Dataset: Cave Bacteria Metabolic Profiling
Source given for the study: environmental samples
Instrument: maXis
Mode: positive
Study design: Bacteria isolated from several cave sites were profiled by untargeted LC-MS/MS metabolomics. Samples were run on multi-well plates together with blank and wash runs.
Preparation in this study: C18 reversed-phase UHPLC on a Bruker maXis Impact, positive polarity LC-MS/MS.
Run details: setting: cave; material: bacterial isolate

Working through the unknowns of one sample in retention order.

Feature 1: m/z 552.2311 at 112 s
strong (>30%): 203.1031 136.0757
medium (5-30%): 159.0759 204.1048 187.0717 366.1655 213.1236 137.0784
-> [M+H]+ of C24H33N5O10; a weak lead is CC(NC(=O)C(N)CC(=O)O)C(=O)NC(Cc1ccc(O)cc1)C(=O)N1CCCC1C(=O)NC(CO)C(=O)O or something close to it. Class: Polypeptides.
Chance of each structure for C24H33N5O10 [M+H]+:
  CC(NC(=O)C(N)CC(=O)O)C(=O)NC(Cc1ccc(O)cc1)C(=O)N1CCCC1C(=O)NC(CO)C(=O)O, p=54%
  something else, p=46%
Peak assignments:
  136.0757 C8H10NO+
  159.0759 C6H11N2O3+
  187.0717 C7H11N2O4+
  203.1031 C8H15N2O4+
  213.1236 C10H17N2O3+

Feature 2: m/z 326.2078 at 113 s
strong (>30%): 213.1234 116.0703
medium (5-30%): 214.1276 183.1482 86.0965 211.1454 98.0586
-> [M+H]+ of C16H27N3O4; a weak lead is Ile-Pro-Pro, CCC(C)C(N)C(=O)N1CCCC1C(=O)N1CCCC1C(=O)O or something close to it.
Chance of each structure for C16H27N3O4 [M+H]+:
  Ile-Pro-Pro, CCC(C)C(N)C(=O)N1CCCC1C(=O)N1CCCC1C(=O)O, p=38%
  Leu-Pro-Pro, CC(C)CC(N)C(=O)N1CCCC1C(=O)N1CCCC1C(=O)O, p=30%
  something else, p=32%
Peak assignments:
  86.0965 C5H12N+
  98.0586 C5H8NO+
  116.0703 C5H10NO2+
  183.1482 C10H19N2O+
  211.1454 C11H19N2O2+
  213.1234 C10H17N2O3+

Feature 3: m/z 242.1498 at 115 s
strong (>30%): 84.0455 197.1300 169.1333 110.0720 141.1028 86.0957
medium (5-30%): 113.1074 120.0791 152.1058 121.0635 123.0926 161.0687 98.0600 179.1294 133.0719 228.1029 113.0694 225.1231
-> Likely formula C11H19N3O3 ([M+H]+, ion C11H20N3O3+). Class: Carboxylic acids and derivatives. This scan alone may not settle the call.
Chance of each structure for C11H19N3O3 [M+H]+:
  CC(C)CC1NC(=O)C(CCC(N)=O)NC1=O, p=30%
  something else, p=70%
Peak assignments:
  84.0455 C4H6NO+
  86.0957 C5H12N+
  98.0600 C5H8NO+
  110.0720 C5H8N3+
  113.0694 C5H9N2O+
  113.1074 C6H13N2+
  120.0791 C8H10N+
  123.0926 C7H11N2+
  141.1028 C7H13N2O+
  152.1058 C9H14NO+ (loss of C2H6N2O2)
  169.1333 C9H17N2O+ (loss of C2H3NO2)
  197.1300 C10H17N2O2+ (loss of CH3NO)
  225.1231 C11H17N2O3+ (loss of NH3)

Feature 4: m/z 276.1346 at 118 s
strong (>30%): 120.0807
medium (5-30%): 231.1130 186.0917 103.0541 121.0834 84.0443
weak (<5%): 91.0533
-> [M+H]+ of C14H17N3O3; a weak lead is Cyclo(S-Phe-S-Gln), NC(=O)CCC1NC(=O)C(Cc2ccccc2)NC1=O or something close to it. Class: Carboxylic acids and derivatives.
Chance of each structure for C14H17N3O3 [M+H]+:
  Cyclo(S-Phe-S-Gln), NC(=O)CCC1NC(=O)C(Cc2ccccc2)NC1=O, p=66%
  something else, p=34%
Peak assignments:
  84.0443 C4H6NO+
  91.0533 C7H7+
  103.0541 C8H7+
  120.0807 C8H10N+
  186.0917 C12H12NO+ (loss of C2H6N2O2)
  231.1130 C13H15N2O2+ (loss of CH3NO)

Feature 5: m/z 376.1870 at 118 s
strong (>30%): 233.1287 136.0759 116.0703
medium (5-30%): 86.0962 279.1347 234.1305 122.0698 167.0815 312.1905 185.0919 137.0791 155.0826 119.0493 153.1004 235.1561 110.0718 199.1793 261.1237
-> [M+H]+ of C19H25N3O5; a weak lead is Pro-Tyr-Pro, O=C(NC(Cc1ccc(O)cc1)C(=O)N1CCCC1C(=O)O)C1CCCN1 or something close to it.
Chance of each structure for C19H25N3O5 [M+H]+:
  Pro-Tyr-Pro, O=C(NC(Cc1ccc(O)cc1)C(=O)N1CCCC1C(=O)O)C1CCCN1, p=60%
  Tyr-Pro-Pro, NC(Cc1ccc(O)cc1)C(=O)N1CCCC1C(=O)N1CCCC1C(=O)O, p=8%
  something else, p=32%
Peak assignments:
  86.0962 C5H12N+
  110.0718 C5H8N3+
  116.0703 C5H10NO2+
  119.0493 C8H7O+
  122.0698 C6H8N3+
  136.0759 C8H10NO+
  155.0826 C7H11N2O2+
  167.0815 C8H11N2O2+
  185.0919 C8H13N2O3+
  233.1287 C13H17N2O2+
  261.1237 C14H17N2O3+
  279.1347 C14H19N2O4+ (loss of C5H7NO)

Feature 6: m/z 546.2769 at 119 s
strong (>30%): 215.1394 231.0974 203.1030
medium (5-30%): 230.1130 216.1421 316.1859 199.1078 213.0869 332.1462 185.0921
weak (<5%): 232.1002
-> Tentative composition C23H40N5O10+.
Chance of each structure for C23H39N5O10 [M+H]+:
  CCC(C)C(NC(=O)C(CCC(=O)O)NC(=O)CN)C(=O)NC(CC(=O)O)C(=O)NC(CC(C)C)C(=O)O, p=5%
  CC(C)CC(NC(=O)C(N)C(C)O)C(=O)NC(C(=O)NC(CC(=O)O)C(=O)N1CCCC1C(=O)O)C(C)O (in silico), p=3%
  CC=C(NC(=O)C(NC(=O)C(NC(=O)C(NC(=O)CCC(N)C(=O)O)C(C)O)C(C)CC)C(C)O)C(=O)O (in silico), p=3%
  something else, p=89%
Peak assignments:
  185.0921 C8H13N2O3+
  199.1078 C9H15N2O3+
  203.1030 C8H15N2O4+
  213.0869 C9H13N2O4+
  215.1394 C10H19N2O3+
  230.1130 C9H16N3O4+
  231.0974 C9H15N2O5+
  332.1462 C13H22N3O7+

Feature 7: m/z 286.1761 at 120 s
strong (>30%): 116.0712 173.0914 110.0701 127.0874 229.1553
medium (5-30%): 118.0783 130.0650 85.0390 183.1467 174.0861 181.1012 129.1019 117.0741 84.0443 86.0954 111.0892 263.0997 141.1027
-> Likely formula C13H23N3O4 ([M+H]+, ion C13H24N3O4+). This scan alone may not settle the call.
Chance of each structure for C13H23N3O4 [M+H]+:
  CC(C)CC(N)C(=O)NCC(=O)N1CCCC1C(=O)O, p=7%
  Ile-Gly-Pro, CCC(C)C(N)C(=O)NCC(=O)N1CCCC1C(=O)O, p=7%
  something else, p=86%
Peak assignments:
  84.0443 C4H6NO+
  85.0390 C3H5N2O+
  86.0954 C5H12N+
  110.0701 C5H8N3+
  116.0712 C5H10NO2+
  127.0874 C6H11N2O+
  129.1019 C6H13N2O+
  130.0650 C9H8N+
  141.1027 C7H13N2O+
  173.0914 C7H13N2O3+
  174.0861 C6H12N3O3+
  229.1553 C11H21N2O3+ (loss of C2H3NO)

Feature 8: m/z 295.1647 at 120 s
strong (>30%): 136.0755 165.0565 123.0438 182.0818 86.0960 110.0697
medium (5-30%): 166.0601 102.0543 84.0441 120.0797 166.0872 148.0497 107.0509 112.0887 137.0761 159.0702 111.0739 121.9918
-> Tentative composition C15H23N2O4+. Class: Carboxylic acids and derivatives.
Chance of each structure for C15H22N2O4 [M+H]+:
  2-(6-aminohexanoylamino)-3-(4-hydroxyphenyl)propanoic acid, NCCCCCC(=O)NC(Cc1ccc(O)cc1)C(=O)O, p=8%
  2-(5-aminohexanoylamino)-3-(4-hydroxyphenyl)propanoic acid, CC(N)CCCC(=O)NC(Cc1ccc(O)cc1)C(=O)O, p=4%
  something else, p=88%
Peak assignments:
  84.0441 C4H6NO+
  86.0960 C5H12N+
  102.0543 C4H8NO2+
  107.0509 C7H7O+
  120.0797 C8H10N+
  123.0438 C7H7O2+
  136.0755 C8H10NO+
  165.0565 C9H9O3+
  166.0872 C9H12NO2+
  182.0818 C9H12NO3+
